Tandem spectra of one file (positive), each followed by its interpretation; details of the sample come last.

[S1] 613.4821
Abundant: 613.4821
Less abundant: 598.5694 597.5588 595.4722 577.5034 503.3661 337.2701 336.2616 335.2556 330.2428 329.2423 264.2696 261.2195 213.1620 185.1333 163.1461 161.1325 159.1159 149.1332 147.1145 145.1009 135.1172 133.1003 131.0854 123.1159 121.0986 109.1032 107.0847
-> Ion C39H65O5+, likely [M+H]+ of C39H64O5; structure open. Elutes at 652 s.

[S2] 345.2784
Abundant: 345.2782 [C23H37O2+ precursor]
Less abundant: 313.2509 [C22H33O+] 285.2170 235.1670 213.1593 189.1641 [C14H21+] 187.1447 177.1270 [C12H17O+] 175.1486 [C13H19+] 173.1327 [C13H17+] 163.1461 162.1346 161.1317 [C12H17+] 159.1162 [C12H15+] 157.1018 [C12H13+] 149.1329 [C11H17+] 147.1148 135.1154 133.1007 [C10H13+] 131.0860 [C10H11+] 123.1157 [C9H15+] 121.1020 119.0848 [C9H11+] 117.0729 107.0821 105.0692 [C8H9+] 95.0848 [C7H11+] 91.0554
-> Ion formula probably C23H37O2+. A better scan would help confirm this. Estimated probability 0.78. Elutes at 648 s.

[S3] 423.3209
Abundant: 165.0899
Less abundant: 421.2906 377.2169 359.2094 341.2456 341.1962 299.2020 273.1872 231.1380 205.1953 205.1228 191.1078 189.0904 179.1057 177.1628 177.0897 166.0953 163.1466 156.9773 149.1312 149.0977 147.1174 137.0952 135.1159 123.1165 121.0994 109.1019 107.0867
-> Ranked ion formulas (unconfirmed): C24H43N2O4+ (score 0.41, explains 69%). Fragments with one fitting formula: 147.1174 C11H15+, 135.1159 C10H15+, 123.1165 C9H15+, 109.1019 C8H13+. Elutes at 653 s.

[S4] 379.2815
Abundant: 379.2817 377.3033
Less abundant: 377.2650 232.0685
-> Ion formula probably C21H40NaO4+. Elutes at 653 s.

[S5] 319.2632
Abundant: 319.2624 [C21H35O2+ precursor] 287.2360 [C20H31O+]
Less abundant: 288.2434 [C20H32O+•] 269.2262 [C20H29+] 245.2265 [C18H29+] 243.2094 [C18H27+] 235.1701 [C15H23O2+] 203.1782 [C15H23+] 203.1397 191.1797 [C14H23+] 181.1211 [C11H17O2+] 175.1469 [C13H19+] 175.1110 [C12H15O+] 161.1313 [C12H17+] 161.0954 [C11H13O+] 157.0993 149.1300 147.1153 145.1003 [C11H13+] 143.0852 [C11H11+] 135.1173 [C10H15+] 135.0810 [C9H11O+] 133.0998 [C10H13+] 131.0843 [C10H11+] 121.0998 119.0850 [C9H11+] 107.0839 105.0678
-> A weak lead: FA 20:4 methyl ester, C21H34O2, [M+H]+. Estimated probability 0.53. Elutes at 641 s.

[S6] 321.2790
Abundant: 321.2786 [C21H37O2+ precursor] 289.2516 [C20H33O+] 109.1009 [C8H13+]
Less abundant: 271.2402 [C20H31+] 251.1975 205.1573 [C14H21O+] 191.1423 [C13H19O+] 187.1478 181.1247 179.1756 177.1265 [C12H17O+] 175.1481 [C13H19+] 173.1317 [C13H17+] 165.1630 [C12H21+] 163.1460 159.1158 [C12H15+] 151.1487 [C11H19+] 151.1125 149.1322 [C11H17+] 147.1145 145.0998 135.1153 133.1004 [C10H13+] 131.0851 [C10H11+] 123.1158 [C9H15+] 121.1016 [C9H13+] 107.0859 [C8H11+] 95.0858 [C7H11+]
-> Ion C21H37O2+, likely [M+H]+ of C21H36O2; structure open. Class: Fatty Acyls. Estimated probability 0.95. Elutes at 664 s.

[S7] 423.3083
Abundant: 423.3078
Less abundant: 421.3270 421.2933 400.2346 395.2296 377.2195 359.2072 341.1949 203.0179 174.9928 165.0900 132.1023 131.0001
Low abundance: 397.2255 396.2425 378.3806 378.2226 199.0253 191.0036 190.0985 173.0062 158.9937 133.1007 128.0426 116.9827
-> Ion formula probably C23H44NaO5+. This ion alone may not settle the call. Elutes at 651 s.

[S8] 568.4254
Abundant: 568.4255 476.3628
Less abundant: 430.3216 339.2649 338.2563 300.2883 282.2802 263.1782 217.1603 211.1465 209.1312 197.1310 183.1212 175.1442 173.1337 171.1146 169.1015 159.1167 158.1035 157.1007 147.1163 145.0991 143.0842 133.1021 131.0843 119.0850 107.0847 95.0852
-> Fragments with one fitting formula: 169.1015 C13H13+, 159.1167 C12H15+, 157.1007 C12H13+, 147.1163 C11H15+, 119.0850 C9H11+, 107.0847 C8H11+, 95.0852 C7H11+. Elutes at 665 s.

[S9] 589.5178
Abundant: 589.5144 [C38H69O4+ precursor] 557.4892 [C37H65O3+] 263.2357 [C18H31O+] 245.2255 [C18H29+]
Less abundant: 558.4915 335.2904 296.2617 295.2622 [C19H35O2+] 264.2409 246.2305 225.1820 191.1799 [C14H23+] 189.1622 [C14H21+] 179.1790 [C13H23+] 175.1471 [C13H19+] 167.1400 161.1302 157.1243 151.1481 [C11H19+] 151.1121 [C10H15O+] 151.0751 [C9H11O2+] 149.1340 149.0938 147.1171 [C11H15+] 135.1169 [C10H15+] 109.0999 [C8H13+] 107.0838 95.0850 [C7H11+]
-> Ion formula probably C38H69O4+. Estimated probability 0.80. Elutes at 653 s.

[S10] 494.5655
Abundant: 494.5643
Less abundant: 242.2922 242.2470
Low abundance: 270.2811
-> Ion formula probably C34H72N+. Elutes at 656 s.

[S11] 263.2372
Abundant: 263.2372 [C18H31O+ precursor] 245.2254 [C18H29+]
Less abundant: 246.2287 219.2133 189.1655 175.1466 165.1631 [C12H21+] 163.1464 161.1313 [C12H17+] 151.1465 151.1089 149.1339 148.1176 147.1158 [C11H15+] 141.1291 135.1167 [C10H15+] 133.1006 [C10H13+] 123.1148 121.1008 [C9H13+] 119.0853 [C9H11+] 109.0998 107.0860 [C8H11+] 105.0727 95.0840 93.0685
Low abundance: 137.1318 [C10H17+] 117.0706 [C9H9+] 111.0801 [C7H11O+]
-> Ion formula C18H31O+; adduct and structure open. A better scan would help confirm this. Estimated probability 0.98. Elutes at 650 s.

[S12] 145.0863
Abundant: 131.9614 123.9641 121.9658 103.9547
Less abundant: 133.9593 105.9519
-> Ion formula probably C7H13O3+. Some main peaks are unassigned, so the spectrum may be mixed. Elutes at 626 s.

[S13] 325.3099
Abundant: 265.2518 [C18H33O+] 247.2403 [C18H31+]
Less abundant: 325.3072 [C21H41O2+ precursor] 293.2841 [C20H37O+] 283.2612 [C18H35O2+] 275.2727 [C20H35+] 209.1842 195.1734 [C13H23O+] 191.1806 182.1566 181.1594 [C12H21O+] 177.1631 [C13H21+] 171.1373 [C10H19O2+] 167.1389 164.1468 163.1489 [C12H19+] 157.1212 [C9H17O2+] 153.1257 149.1327 [C11H17+] 143.1080 139.1125 [C9H15O+] 137.1307 135.1153 125.1318 [C9H17+] 121.1008 [C9H13+] 111.1174 [C8H15+] 107.0848 [C8H11+] 97.0648 [C6H9O+]
-> Ion C21H41O2+, likely [M+H]+ of C21H40O2; structure open. Class: Fatty Acyls. Estimated probability 0.83. Elutes at 625 s.

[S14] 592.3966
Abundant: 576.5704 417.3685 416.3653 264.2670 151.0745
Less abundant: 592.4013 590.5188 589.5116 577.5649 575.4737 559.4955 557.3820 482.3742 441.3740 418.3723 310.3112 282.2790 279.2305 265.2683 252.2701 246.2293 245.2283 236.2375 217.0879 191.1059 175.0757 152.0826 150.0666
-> Losses from the precursor: C6H8O6 to 416.3653. Elutes at 650 s.

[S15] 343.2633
Abundant: 343.2635 [C23H35O2+ precursor] 266.2554 265.2523 247.2416 [C18H31+] 121.1007 [C9H13+]
Less abundant: 341.3030 324.2974 323.2931 311.2363 [C22H31O+] 248.2436 227.1388 215.1792 [C16H23+] 175.1478 [C13H19+] 173.1314 [C13H17+] 169.1008 [C13H13+] 163.1104 [C11H15O+] 149.1318 [C11H17+] 147.1171 [C11H15+] 145.1007 [C11H13+] 139.1087 135.1156 [C10H15+] 133.0995 131.0844 [C10H11+] 123.1158 [C9H15+] 119.0855 [C9H11+] 109.1022 105.0685 95.0843 [C7H11+]
-> Ion formula C23H35O2+; adduct and structure open. Estimated probability 0.93. Elutes at 629 s.

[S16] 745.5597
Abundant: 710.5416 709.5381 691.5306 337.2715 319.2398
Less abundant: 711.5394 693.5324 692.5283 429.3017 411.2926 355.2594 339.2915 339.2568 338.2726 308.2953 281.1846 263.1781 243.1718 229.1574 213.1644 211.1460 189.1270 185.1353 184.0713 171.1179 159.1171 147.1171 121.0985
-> Losses from the precursor: 2 H2O to 709.5381. Fragments with one fitting formula: 159.1171 C12H15+, 147.1171 C11H15+. Elutes at 667 s.

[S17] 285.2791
Abundant: 285.2793 [C18H37O2+ precursor]
Less abundant: 215.2010 [C13H27O2+] 187.1678 [C11H23O2+] 173.1529 [C10H21O2+] 149.1334 103.0747 [C5H11O2+]
Low abundance: 265.2505 248.2411 247.2412 243.2312 [C15H31O2+] 229.2142 [C14H29O2+] 209.1941 201.1861 195.1736 177.1623 167.1422 163.1468 159.1400 153.1248 145.1236 139.1125 [C9H15O+] 135.1160 [C10H15+] 125.0941 121.1006 [C9H13+] 117.0902 [C6H13O2+] 101.0595 [C5H9O2+] 93.0696 [C7H9+]
-> Ion C18H37O2+, likely [M+H]+ of C18H36O2; structure open. Class: Fatty Acyls. Estimated probability 0.99. Elutes at 652 s.

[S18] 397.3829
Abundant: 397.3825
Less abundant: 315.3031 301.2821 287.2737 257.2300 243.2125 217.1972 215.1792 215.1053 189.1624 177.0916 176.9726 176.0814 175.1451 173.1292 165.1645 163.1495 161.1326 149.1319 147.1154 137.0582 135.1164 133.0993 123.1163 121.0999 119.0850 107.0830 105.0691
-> Ion formula probably C29H49+. Elutes at 656 s.

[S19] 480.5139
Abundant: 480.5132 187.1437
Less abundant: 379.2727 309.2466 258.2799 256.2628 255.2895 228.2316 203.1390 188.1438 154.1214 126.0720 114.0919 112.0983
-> Ion formula C32H66NO+; adduct and structure open. A better scan would help confirm this. Elutes at 644 s.

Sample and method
Organism: Homo sapiens
Mass spectrometer: maXis
Study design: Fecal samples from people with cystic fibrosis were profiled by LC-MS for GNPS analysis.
Clinical group: cystic fibrosis
Material: feces
Dataset: CF Fecal study
